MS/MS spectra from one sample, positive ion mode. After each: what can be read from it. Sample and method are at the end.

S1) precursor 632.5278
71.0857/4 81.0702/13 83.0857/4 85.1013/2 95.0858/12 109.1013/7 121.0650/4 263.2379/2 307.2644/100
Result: Ion formula probably C39H70NO5+. RT = 340 s.
Peaks:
- 71.0857 = C5H11+
- 81.0702 = C6H9+
- 95.0858 = C7H11+
- 109.1013 = C8H13+
- 121.0650 = C8H9O+
- 307.2644 = C20H35O2+

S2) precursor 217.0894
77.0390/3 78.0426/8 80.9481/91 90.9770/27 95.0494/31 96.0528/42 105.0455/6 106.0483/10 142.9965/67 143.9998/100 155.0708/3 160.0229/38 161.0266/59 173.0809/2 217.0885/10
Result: Losses from the precursor: C4H8 to 161.0266. Low-mass fragments fit 95.0494 C6H7O+. RT = 340 s

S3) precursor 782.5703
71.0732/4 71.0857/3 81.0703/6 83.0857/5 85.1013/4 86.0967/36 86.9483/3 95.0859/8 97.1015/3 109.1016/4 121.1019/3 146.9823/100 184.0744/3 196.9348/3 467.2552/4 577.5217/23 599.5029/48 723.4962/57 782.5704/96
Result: Ion formula probably C42H82NNaO8P+. RT = 340 s.
Peaks:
- 81.0703 = C6H9+
- 83.0857 = C6H11+
- 86.0967 = C5H12N+
- 95.0859 = C7H11+
- 146.9823 = C2H5NaO4P+
- 467.2552 = C23H41NaO6P+
- 577.5217 = C37H69O4+
- 599.5029 = C37H68NaO4+
- 723.4962 = C39H73NaO8P+
- 782.5704 = precursor

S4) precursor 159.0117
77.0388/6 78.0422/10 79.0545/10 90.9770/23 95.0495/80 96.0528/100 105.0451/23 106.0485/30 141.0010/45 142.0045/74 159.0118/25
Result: Ion formula C6H7O3S+; adduct and structure open. Some main peaks are unassigned, so the spectrum may be mixed. RT = 343 s

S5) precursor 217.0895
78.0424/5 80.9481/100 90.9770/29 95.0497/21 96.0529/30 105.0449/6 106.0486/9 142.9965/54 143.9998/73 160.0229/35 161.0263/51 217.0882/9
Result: Losses from the precursor: C4H8 to 161.0263. Low-mass fragments fit 95.0497 C6H7O+. RT = 343 s

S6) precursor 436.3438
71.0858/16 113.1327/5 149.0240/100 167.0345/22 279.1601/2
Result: Likely formula C26H42O4 ([M+NH4]+, ion C26H46NO4+). RT = 343 s.
Peaks:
- 71.0858 = C5H11+
- 113.1327 = C8H17+
- 149.0240 = C8H5O3+
- 167.0345 = C8H7O4+
Ranked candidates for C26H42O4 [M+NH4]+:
- Dinonyl phthalate, CCCCCCCCCOC(=O)c1ccccc1C(=O)OCCCCCCCCC (0.11)
- Octyl decyl phthalate, CCCCCCCCCCOC(=O)c1ccccc1C(=O)OCCCCCCCC (0.05)
- 1-O-heptyl 2-O-undecyl benzene-1,2-dicarboxylate, CCCCCCCCCCCOC(=O)c1ccccc1C(=O)OCCCCCCC (0.04)
- bis(2-ethylheptyl) benzene-1,2-dicarboxylate, CCCCCC(CC)COC(=O)c1ccccc1C(=O)OCC(CC)CCCCC (0.03)
- none of these (0.77)

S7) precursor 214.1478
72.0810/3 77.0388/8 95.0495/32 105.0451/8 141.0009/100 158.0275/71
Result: No annotation. RT = 344 s

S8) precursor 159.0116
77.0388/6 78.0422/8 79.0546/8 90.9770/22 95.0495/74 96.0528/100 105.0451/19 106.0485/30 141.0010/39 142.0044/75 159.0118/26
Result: Ion formula C6H7O3S+; adduct and structure open. Some main peaks are unassigned, so the spectrum may be mixed. RT = 345 s

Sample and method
Mass spectrometer: Thermo Q Exactive Plus Orbitrap
Study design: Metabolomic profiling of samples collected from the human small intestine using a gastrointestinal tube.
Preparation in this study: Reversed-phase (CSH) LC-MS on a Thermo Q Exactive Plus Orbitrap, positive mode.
Run type: pooled QC
Data set: ST001794 GI tube dataset CSHpos
Keywords: small intestine
